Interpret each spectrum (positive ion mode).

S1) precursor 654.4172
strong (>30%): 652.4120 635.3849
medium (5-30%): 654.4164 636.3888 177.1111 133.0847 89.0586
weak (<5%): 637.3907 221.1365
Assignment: [M+NH4]+ of C28H58O15; best candidate, uncertain: HO-PEG14-OH, OCCOCCOCCOCCOCCOCCOCCOCCOCCOCCOCCOCCOCCOCCO. What was isolated is the M+2 isotope of that ion. Retention 189 s.

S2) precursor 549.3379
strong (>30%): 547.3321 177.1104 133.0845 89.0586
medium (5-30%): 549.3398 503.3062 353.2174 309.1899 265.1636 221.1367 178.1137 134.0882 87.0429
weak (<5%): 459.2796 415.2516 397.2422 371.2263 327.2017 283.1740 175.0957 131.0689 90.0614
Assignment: Fragments with one fitting formula: 89.0586 C4H9O2+, 87.0429 C4H7O2+. Retention 180 s.

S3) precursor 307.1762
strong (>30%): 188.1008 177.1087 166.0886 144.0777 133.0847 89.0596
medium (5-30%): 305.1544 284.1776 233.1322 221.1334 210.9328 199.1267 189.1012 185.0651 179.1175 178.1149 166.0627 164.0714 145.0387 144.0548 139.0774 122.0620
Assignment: Formula candidates: C14H27O7+, score 0.12. Fragments with one fitting formula: 144.0548 C8H6N3+, 89.0596 C4H9O2+. Retention 186 s.

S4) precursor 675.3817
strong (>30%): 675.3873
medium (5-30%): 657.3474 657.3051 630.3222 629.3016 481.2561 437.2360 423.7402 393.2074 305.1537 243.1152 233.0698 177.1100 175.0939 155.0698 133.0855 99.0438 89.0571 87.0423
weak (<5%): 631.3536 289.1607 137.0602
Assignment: Losses from the precursor: C2H7N to 630.3222. Fragments with one fitting formula: 137.0602 C8H9O2+. Retention 187 s.

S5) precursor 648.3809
strong (>30%): 648.3810 [C28H58NO15+ precursor] 631.3524 [C28H55O15+ (NH3 lost)] 89.0588 [C4H9O2+]
medium (5-30%): 632.3538 245.1405 177.1088 173.0829 [C11H11NO+•] 155.0680 133.0845 111.0391 99.0412 87.0434 [C4H7O2+]
weak (<5%): 633.3752 568.2056 393.2102 349.1787 [C23H25O3+] 335.1610 287.1422 [C21H19O+] 239.1463 221.1329 [C17H17+] 175.0919 157.0922
Assignment: Ion formula probably C28H58NO15+. This ion alone may not settle the call. Retention 184 s.

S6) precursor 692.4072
strong (>30%): 692.4090 [C30H62NO16+ precursor] 675.3772 [C30H59O16+ (NH3 lost)]
medium (5-30%): 676.3737 [C29H58NO16+ (CH4 lost)] 177.1116 155.0689 133.0838 89.0579
weak (<5%): 677.3851 657.3713 [C30H57O15+ (H2O + NH3 lost)] 562.1623 393.2121 349.1812 284.0948 239.1467 221.1423 178.1158 175.0938 131.0684 111.0429 [C6H7O2+] 99.0476 87.0431 [C4H7O2+] 83.0492 [C5H7O+]
Assignment: Ion formula probably C30H62NO16+. This ion alone may not settle the call. Retention 188 s.

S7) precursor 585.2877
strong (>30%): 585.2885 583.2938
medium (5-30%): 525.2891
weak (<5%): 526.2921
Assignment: Ion formula probably C24H50KO13+. This scan alone may not settle the call. Retention 181 s.

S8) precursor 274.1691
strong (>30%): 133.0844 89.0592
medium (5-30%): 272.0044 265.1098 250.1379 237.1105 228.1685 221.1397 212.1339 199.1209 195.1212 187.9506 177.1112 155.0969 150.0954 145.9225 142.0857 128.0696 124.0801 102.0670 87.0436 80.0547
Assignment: No confident match or formula. Retention 181 s.

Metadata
Source: Homo sapiens
Instrument: maXis
Study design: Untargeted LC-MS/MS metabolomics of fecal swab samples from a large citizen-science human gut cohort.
Material: feces
Clinical group: unhealthy (not otherwise specified)
Extract: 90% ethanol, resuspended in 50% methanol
Title: AmericanGut3K dataset
Repository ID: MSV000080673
